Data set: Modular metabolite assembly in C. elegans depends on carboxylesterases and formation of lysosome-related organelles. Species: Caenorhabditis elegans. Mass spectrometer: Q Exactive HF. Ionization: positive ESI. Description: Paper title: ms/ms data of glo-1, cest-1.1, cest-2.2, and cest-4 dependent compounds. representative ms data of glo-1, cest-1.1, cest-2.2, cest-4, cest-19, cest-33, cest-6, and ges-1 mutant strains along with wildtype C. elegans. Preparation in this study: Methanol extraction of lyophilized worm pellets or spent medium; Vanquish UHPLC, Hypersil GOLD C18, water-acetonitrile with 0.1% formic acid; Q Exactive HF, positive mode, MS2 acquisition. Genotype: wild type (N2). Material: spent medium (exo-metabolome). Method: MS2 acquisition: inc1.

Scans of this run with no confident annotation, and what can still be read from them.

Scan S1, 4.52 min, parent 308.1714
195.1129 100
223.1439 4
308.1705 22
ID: Unknown.

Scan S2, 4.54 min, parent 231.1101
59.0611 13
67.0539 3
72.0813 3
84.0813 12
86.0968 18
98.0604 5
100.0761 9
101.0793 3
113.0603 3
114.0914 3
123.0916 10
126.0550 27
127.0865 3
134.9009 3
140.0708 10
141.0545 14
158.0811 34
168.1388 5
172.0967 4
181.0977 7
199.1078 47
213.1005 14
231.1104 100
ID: Precursor loses H2O to 213.1005. Low-mass fragments fit 158.0811 C7H12NO3+, 140.0708 C7H10NO2+, 127.0865 C6H11N2O+, 126.0550 C6H8NO2+, 123.0916 C7H11N2+, 114.0914 C6H12NO+, 113.0603 C6H9O2+, 100.0761 C5H10NO+, 98.0604 C5H8NO+, 86.0968 C5H12N+, 84.0813 C5H10N+, 72.0813 C4H10N+, 67.0539 C5H7+, 59.0611 C2H7N2+.

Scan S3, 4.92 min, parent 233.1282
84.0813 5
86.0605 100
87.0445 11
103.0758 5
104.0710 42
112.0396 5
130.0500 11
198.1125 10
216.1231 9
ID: Ion C13H17N2O2+, likely [M+H]+ of C13H16N2O2; structure open. Estimated probability 0.72.
Assigned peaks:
  84.0813: C5H10N+
  86.0605: C4H8NO+
  87.0445: C4H7O2+
  103.0758: C5H11O2+
  104.0710: C4H10NO2+
  112.0396: C5H6NO2+

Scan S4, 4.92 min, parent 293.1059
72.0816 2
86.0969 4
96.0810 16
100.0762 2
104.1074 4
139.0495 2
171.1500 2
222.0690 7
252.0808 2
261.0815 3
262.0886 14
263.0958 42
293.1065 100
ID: Candidate ion formulas, none certain: C13H17N4O2S+ 0.08. Precursor loses CH2O to 263.0958. Low-mass fragments fit 96.0810 C6H10N+, 86.0969 C5H12N+, 72.0816 C4H10N+.

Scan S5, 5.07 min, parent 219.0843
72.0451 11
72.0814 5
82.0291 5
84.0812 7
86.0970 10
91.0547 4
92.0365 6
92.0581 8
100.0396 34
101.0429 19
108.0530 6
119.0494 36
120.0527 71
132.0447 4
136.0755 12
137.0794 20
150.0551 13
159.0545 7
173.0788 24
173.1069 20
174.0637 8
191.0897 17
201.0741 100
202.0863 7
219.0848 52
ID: Composition C12H12NO3+; not identified further. What was isolated is the M+1 isotope of that ion.

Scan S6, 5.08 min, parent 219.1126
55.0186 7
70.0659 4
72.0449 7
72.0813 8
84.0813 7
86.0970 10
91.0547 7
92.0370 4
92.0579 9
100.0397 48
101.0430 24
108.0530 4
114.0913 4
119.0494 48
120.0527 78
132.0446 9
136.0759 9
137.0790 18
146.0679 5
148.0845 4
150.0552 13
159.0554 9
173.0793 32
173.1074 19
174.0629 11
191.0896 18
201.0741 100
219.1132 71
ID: Ion C12H15N2O2+, likely [M+H]+ of C12H14N2O2; structure open.

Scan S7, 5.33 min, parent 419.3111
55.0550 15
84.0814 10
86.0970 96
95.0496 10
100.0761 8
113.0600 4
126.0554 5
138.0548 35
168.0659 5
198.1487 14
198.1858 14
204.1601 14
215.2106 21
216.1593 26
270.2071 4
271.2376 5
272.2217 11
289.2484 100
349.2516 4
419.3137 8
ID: Ion formula probably C21H43N2O6+. Estimated probability 0.51.
Assigned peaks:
  55.0550: C4H7+
  84.0814: C5H10N+
  86.0970: C5H12N+
  95.0496: C6H7O+
  100.0761: C5H10NO+
  113.0600: C6H9O2+
  126.0554: C6H8NO2+
  138.0548: C7H8NO2+
  168.0659: C8H10NO3+
  198.1487: C11H20NO2+
  198.1858: C12H24NO+
  204.1601: C10H22NO3+
  216.1593: C11H22NO3+
  270.2071: C15H28NO3+
  271.2376: C15H31N2O2+
  272.2217: C15H30NO3+
  289.2484: C15H33N2O3+
  419.3137: C21H43N2O6+ (precursor)

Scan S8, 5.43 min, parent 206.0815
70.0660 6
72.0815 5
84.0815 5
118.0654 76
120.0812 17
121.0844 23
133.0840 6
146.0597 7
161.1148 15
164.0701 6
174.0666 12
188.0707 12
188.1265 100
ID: Ion formula probably C11H12NO3+. This scan alone may not settle the call.

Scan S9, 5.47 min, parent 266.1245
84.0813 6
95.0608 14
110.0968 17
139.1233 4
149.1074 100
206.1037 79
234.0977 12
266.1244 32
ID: Candidate ion formulas, none certain: C11H16N5O3+ 0.69. Top candidate: [M+H]+ of C11H15N5O3. Assuming C11H16N5O3+: assigned ions: 206.1037 C9H12N5O+, 149.1074 C9H13N2+, 139.1233 C8H15N2+, 110.0968 C7H12N+, 95.0608 C5H7N2+, 84.0813 C5H10N+. Precursor loses CH4O to 234.0977, C2H4O2 to 206.1037.

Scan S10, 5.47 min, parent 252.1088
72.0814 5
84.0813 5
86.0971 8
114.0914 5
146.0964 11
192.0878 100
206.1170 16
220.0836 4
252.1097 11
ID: Precursor loses C2H4O2 to 192.0878. Low-mass fragments fit 146.0964 C10H12N+, 86.0971 C5H12N+.

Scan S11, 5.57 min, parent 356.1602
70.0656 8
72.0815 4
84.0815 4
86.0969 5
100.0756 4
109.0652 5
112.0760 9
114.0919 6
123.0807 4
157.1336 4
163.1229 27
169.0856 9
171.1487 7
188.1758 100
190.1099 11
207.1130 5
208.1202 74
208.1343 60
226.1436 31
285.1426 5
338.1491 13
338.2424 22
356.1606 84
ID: Ion formula probably C19H22N3O4+. Estimated probability 0.63.
Assigned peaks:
  70.0656: C4H8N+
  72.0815: C4H10N+
  84.0815: C5H10N+
  86.0969: C5H12N+
  100.0756: C5H10NO+
  109.0652: C7H9O+
  112.0760: C6H10NO+
  114.0919: C6H12NO+
  123.0807: C8H11O+
  163.1229: C10H15N2+
  169.0856: C9H13O3+
  190.1099: C11H14N2O+•
  207.1130: C11H15N2O2+
  208.1202: C11H16N2O2+•
  208.1343: C12H18NO2+
  356.1606: C19H22N3O4+ (precursor)

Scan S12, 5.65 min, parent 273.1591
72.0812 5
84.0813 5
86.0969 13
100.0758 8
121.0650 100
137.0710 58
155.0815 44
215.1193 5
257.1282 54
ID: Candidate ion formulas, none certain: C16H21N2O2+ 0.64. Top candidate: [M+H]+ of C16H20N2O2. Assuming C16H21N2O2+: fragment formulas: 257.1282 C15H17N2O2+, 215.1193 C13H15N2O+, 155.0815 C7H11N2O2+, 137.0710 C7H9N2O+, 121.0650 C8H9O+, 100.0758 C5H10NO+, 86.0969 C5H12N+, 84.0813 C5H10N+, 72.0812 C4H10N+.

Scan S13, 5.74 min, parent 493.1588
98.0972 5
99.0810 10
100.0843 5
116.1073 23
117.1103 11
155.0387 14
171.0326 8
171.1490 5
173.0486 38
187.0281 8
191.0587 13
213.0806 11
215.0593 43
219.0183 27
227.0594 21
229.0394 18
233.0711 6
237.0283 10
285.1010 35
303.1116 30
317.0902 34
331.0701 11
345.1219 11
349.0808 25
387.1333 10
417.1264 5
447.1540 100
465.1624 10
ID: Precursor loses CH2O2 to 447.1540. Low-mass fragments fit 116.1073 C6H14NO+, 99.0810 C6H11O+, 98.0972 C6H12N+.

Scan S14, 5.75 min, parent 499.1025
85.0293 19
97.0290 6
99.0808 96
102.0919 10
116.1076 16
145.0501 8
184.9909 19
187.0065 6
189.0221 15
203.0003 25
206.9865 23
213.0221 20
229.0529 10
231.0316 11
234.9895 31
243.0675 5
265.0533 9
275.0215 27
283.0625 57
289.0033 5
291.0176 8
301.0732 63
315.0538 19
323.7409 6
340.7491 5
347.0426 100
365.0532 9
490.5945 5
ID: Low-mass fragments fit 145.0501 C6H9O4+, 116.1076 C6H14NO+, 102.0919 C5H12NO+, 99.0808 C6H11O+, 97.0290 C5H5O2+.

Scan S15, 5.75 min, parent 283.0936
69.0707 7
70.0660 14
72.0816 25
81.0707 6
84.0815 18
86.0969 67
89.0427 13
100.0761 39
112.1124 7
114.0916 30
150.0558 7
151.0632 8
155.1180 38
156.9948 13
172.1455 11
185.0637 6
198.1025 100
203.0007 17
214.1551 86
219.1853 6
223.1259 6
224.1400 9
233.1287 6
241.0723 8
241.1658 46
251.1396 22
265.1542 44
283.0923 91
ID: Low-mass fragments fit 155.1180 C8H15N2O+, 114.0916 C6H12NO+, 100.0761 C5H10NO+, 86.0969 C5H12N+, 84.0815 C5H10N+, 81.0707 C6H9+.

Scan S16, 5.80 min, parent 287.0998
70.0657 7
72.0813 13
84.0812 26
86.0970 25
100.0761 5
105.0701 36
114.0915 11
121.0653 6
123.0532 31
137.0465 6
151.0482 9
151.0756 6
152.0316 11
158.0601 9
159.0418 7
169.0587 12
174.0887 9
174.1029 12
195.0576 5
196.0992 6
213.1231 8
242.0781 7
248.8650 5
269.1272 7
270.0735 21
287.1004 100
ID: [M+Na]+ of C13H16N2O4, probably Phenylacetylglutamine, NC(=O)CCC(NC(=O)Cc1ccccc1)C(=O)O. Likely class: Carboxylic acids and derivatives. Estimated probability 0.79.
Assigned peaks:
  70.0657: C4H8N+
  72.0813: C4H10N+
  84.0812: C5H10N+
  86.0970: C5H12N+
  100.0761: C5H10NO+
  105.0701: C8H9+
  114.0915: C6H12NO+
  121.0653: C8H9O+ from *C(=O)Cc1ccccc1
  123.0532: C4H8N2NaO+
  137.0465: C7H7NO2+•
  151.0482: C5H8N2NaO2+
  151.0756: C9H11O2+
  152.0316: C5H7NNaO3+
  158.0601: C10H8NO+
  159.0418: C8H8NaO2+
  169.0587: C5H10N2NaO3+
  174.0887: C9H13NNaO+
  196.0992: C13H12N2+•
  270.0735: C13H13NNaO4+ (NH3 lost)
  287.1004: C13H16N2NaO4+ (precursor)
Candidates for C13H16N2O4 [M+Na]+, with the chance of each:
  0.79 Phenylacetylglutamine, NC(=O)CCC(NC(=O)Cc1ccccc1)C(=O)O
  0.21 something else

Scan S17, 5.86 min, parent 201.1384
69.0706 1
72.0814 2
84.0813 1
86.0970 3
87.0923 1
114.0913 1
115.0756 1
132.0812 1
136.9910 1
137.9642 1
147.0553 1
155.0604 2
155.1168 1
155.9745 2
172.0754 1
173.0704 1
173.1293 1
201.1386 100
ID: Ion formula probably C13H17N2+.

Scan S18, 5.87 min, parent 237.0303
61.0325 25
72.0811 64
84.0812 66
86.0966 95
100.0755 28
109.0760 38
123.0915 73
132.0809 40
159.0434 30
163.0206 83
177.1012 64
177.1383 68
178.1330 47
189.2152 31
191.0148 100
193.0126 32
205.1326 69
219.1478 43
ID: Composition C8H10N2NaO3S+; not identified further. Another ion of the same compound would help confirm this.

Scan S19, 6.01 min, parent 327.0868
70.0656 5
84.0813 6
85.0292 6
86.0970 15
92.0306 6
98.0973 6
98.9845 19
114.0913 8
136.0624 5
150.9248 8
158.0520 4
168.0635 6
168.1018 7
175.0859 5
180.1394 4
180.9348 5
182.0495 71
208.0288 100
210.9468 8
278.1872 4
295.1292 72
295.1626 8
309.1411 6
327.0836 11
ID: Low-mass fragments fit 136.0624 C5H6N5+, 114.0913 C6H12NO+, 86.0970 C5H12N+, 85.0292 C4H5O2+, 84.0813 C5H10N+.
